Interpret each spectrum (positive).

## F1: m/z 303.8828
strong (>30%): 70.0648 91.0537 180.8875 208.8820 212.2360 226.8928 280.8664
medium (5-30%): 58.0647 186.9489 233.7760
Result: Reads as inorganic or metal-containing ion. This scan alone may not settle the call. The spectrum may be mixed. Observed at 508 s. Energy setting: 35.

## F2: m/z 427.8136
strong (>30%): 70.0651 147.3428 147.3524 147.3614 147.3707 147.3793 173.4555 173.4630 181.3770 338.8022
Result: Reads as inorganic or metal-containing ion. This scan alone may not settle the call. Observed at 508 s. Energy setting: 35.

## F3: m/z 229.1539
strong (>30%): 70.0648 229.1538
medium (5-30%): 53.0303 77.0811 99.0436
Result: C11H21N2O3+; most likely C11H20N2O3 as [M+H]+. No structure assigned. Class: Carboxylic acids and derivatives. Observed at 508 s. Energy setting: 35.
Peaks:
m/z 70.0648 C4H8N+
m/z 99.0436 C5H7O2+
m/z 229.1538 precursor

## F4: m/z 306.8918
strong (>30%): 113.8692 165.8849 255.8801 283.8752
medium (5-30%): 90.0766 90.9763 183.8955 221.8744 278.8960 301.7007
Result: Reads as inorganic or metal-containing ion. Observed at 508 s. Energy setting: 35.

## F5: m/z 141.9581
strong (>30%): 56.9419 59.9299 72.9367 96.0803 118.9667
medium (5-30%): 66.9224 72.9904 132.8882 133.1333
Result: Reads as inorganic or metal-containing ion. Observed at 508 s. Energy setting: 35.

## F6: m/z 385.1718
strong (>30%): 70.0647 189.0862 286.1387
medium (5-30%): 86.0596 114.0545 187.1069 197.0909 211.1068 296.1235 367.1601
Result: Formula: undetermined. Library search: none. Observed at 509 s. Energy setting: 35.

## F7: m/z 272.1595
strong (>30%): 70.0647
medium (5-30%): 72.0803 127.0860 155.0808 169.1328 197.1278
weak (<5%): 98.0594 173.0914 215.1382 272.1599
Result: [M+H]+ of C12H21N3O4; probably Pro-Val-Gly, CC(C)C(NC(=O)C1CCCN1)C(=O)NCC(=O)O or a near isomer. Class: Carboxylic acids and derivatives. Observed at 509 s. Energy setting: 35.
Peaks:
m/z 70.0647 C4H8N+
m/z 72.0803 C4H10N+
m/z 127.0860 C6H11N2O+
m/z 155.0808 C7H11N2O2+
m/z 169.1328 C9H17N2O+
m/z 173.0914 C7H13N2O3+ (loss of C5H9NO)
m/z 197.1278 C10H17N2O2+ (loss of C2H5NO2)
m/z 215.1382 C10H19N2O3+ (loss of C2H3NO)
m/z 272.1599 precursor
Structure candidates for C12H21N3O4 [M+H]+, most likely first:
0.78 Pro-Val-Gly, CC(C)C(NC(=O)C1CCCN1)C(=O)NCC(=O)O
0.22 none of these

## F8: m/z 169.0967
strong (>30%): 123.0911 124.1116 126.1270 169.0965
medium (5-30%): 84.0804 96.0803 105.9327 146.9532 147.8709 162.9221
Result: C8H13N2O2+; most likely C8H12N2O2 as [M+H]+. No structure assigned. Some main peaks are unassigned, so the spectrum may be mixed. The spectrum may be mixed. Observed at 509 s. Energy setting: 35.

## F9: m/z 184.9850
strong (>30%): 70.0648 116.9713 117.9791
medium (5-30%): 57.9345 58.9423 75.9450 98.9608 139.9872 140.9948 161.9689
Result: Reads as inorganic or metal-containing ion. Observed at 509 s. Energy setting: 35.

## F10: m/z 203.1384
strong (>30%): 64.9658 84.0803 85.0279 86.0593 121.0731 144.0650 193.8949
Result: Best ion formula, uncertain: C9H19N2O3+. Observed at 510 s. Energy setting: 35.
Peaks:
m/z 84.0803 C5H10N+
m/z 85.0279 C4H5O2+
m/z 86.0593 C4H8NO+
m/z 144.0650 C6H10NO3+ (loss of C3H9N)
Structure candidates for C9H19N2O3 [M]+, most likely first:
0.19 3-acetamido-4-(trimethylazaniumyl)butanoate, CC(=O)NC(CC(=O)O)C[N+](C)(C)C
0.81 none of these

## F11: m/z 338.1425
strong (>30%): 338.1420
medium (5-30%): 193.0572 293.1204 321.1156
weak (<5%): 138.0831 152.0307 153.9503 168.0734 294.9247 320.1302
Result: [M+Na]+ of C12H21N5O5; probably N2-Acetyl-glutaminyl-glutamamide, CC(=O)NC(CCC(N)=O)C(=O)NC(CCC(N)=O)C(N)=O or a near isomer. Class: Carboxylic acids and derivatives. Observed at 510 s. Energy setting: 35.
Peaks:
m/z 152.0307 C5H7NNaO3+
m/z 168.0734 C5H11N3NaO2+
m/z 193.0572 C7H10N2NaO3+
m/z 293.1204 C11H18N4NaO4+ (loss of CH3NO)
m/z 321.1156 C12H18N4NaO5+ (loss of NH3)
m/z 338.1420 precursor
Structure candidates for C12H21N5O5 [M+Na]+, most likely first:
0.75 N2-Acetyl-glutaminyl-glutamamide, CC(=O)NC(CCC(N)=O)C(=O)NC(CCC(N)=O)C(N)=O
0.25 none of these

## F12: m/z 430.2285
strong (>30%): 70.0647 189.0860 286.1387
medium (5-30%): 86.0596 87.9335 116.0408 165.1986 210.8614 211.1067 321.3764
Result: Formula: undetermined. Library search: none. Observed at 511 s. Energy setting: 35.

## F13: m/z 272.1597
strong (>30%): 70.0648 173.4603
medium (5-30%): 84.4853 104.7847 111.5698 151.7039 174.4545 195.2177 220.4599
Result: The ion is C12H22N3O4+. This scan alone may not settle the call. Some main peaks are unassigned, so the spectrum may be mixed. Observed at 512 s. Energy setting: 35.

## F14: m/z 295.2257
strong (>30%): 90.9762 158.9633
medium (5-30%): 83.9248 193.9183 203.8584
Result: Best ion formula, uncertain: C18H31O3+. This scan alone may not settle the call. Some main peaks are unassigned, so the spectrum may be mixed. The spectrum may be mixed. Observed at 513 s. Energy setting: 35.

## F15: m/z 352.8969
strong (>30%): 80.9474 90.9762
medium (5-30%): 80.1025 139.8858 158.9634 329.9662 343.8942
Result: Reads as inorganic or metal-containing ion. Observed at 515 s. Energy setting: 35.

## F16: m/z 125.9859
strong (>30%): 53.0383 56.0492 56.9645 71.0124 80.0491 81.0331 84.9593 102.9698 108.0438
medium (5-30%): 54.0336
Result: Formula: undetermined. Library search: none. The spectrum may be mixed. Observed at 516 s. Energy setting: 35.

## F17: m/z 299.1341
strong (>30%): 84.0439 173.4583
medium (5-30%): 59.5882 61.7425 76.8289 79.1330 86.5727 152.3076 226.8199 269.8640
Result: Best ion formula, uncertain: C12H19N4O5+. Some main peaks are unassigned, so the spectrum may be mixed. Observed at 518 s. Energy setting: 35.

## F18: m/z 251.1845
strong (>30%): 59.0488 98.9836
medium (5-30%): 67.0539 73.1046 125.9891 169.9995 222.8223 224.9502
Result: The ion is C12H27O5+. This scan alone may not settle the call. Some main peaks are unassigned, so the spectrum may be mixed. Observed at 519 s. Energy setting: 35.

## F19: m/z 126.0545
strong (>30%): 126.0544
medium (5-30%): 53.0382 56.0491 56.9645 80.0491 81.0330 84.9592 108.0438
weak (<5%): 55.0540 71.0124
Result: C6H8NO2+; most likely C6H7NO2 as [M+H]+. No structure assigned. Observed at 520 s. Energy setting: 35.
Peaks:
m/z 53.0382 C4H5+ (loss of C2H3NO2)
m/z 55.0540 C4H7+ (loss of C2HNO2)
m/z 56.0491 C3H6N+ (loss of C3H2O2)
m/z 71.0124 C3H3O2+ (loss of C3H5N)
m/z 80.0491 C5H6N+ (loss of CH2O2)
m/z 81.0330 C5H5O+ (loss of CH3NO)
m/z 108.0438 C6H6NO+ (loss of H2O)
m/z 126.0544 precursor
Structure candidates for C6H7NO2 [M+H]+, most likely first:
0.09 7-methyl-4H-1,4-oxazepin-5-one, CC1=CC(=O)NC=CO1
0.06 2-methyl-4H-1,4-oxazepin-5-one, CC1=CNC(=O)C=CO1
0.04 Cc1occc(=O)c1N (in silico)
0.03 2-methyl-1,4-oxazepin-6-ol, CC1=CN=CC(O)=CO1
0.03 Cc1c(N)occc1=O (in silico)
0.75 none of these

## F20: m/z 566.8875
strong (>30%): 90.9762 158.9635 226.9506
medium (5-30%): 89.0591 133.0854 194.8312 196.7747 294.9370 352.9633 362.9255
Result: Reads as inorganic or metal-containing ion. Observed at 520 s. Energy setting: 35.

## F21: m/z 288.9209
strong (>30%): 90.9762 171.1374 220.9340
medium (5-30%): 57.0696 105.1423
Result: Formula: undetermined. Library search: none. Observed at 521 s. Energy setting: 35.

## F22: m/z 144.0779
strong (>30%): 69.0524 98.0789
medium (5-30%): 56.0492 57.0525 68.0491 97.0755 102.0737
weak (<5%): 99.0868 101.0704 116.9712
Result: Formula: undetermined. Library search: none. The spectrum may be mixed. Observed at 522 s. Energy setting: 35.

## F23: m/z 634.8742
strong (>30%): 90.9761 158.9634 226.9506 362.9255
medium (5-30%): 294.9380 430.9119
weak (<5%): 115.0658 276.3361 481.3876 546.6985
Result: Reads as inorganic or metal-containing ion. Observed at 524 s. Energy setting: 35.

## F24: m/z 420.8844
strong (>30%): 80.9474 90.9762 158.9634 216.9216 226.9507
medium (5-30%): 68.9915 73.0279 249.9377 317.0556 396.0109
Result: Reads as inorganic or metal-containing ion. Observed at 524 s. Energy setting: 35.

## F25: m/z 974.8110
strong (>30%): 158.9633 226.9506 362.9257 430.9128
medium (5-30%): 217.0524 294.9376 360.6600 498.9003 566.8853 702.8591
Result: Likely salt cluster ion: C14H10O24F6Na13+. Observed at 526 s. Energy setting: 35.

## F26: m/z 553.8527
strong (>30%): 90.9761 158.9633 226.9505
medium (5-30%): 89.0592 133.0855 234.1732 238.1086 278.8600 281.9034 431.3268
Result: Reads as inorganic or metal-containing ion. Observed at 526 s. Energy setting: 35.

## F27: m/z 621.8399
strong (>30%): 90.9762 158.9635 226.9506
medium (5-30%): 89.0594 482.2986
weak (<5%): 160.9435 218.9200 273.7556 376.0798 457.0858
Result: Reads as inorganic or metal-containing ion. Observed at 528 s. Energy setting: 35.

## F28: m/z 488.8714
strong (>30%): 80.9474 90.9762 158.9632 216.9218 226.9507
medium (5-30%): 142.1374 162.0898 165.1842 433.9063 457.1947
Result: Reads as inorganic or metal-containing ion. Observed at 528 s. Energy setting: 35.

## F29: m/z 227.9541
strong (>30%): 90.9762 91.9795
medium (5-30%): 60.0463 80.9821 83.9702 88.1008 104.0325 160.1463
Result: Reads as inorganic or metal-containing ion. Observed at 528 s. Energy setting: 35.

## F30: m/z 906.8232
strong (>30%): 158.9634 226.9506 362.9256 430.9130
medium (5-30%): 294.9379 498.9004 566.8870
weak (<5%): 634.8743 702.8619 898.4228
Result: Likely salt cluster ion: C13H13O26Na14+. Observed at 529 s. Energy setting: 35.

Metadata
Species: Homo sapiens
MS platform: Obitrap ID-X Tribrid
Run details: time: 219 days post-mortem; decomposition stage: Skeletonised; clinical group: deceased body donor; material: tibial bone; method: HILIC, positive ESI, metabolomics
Dataset: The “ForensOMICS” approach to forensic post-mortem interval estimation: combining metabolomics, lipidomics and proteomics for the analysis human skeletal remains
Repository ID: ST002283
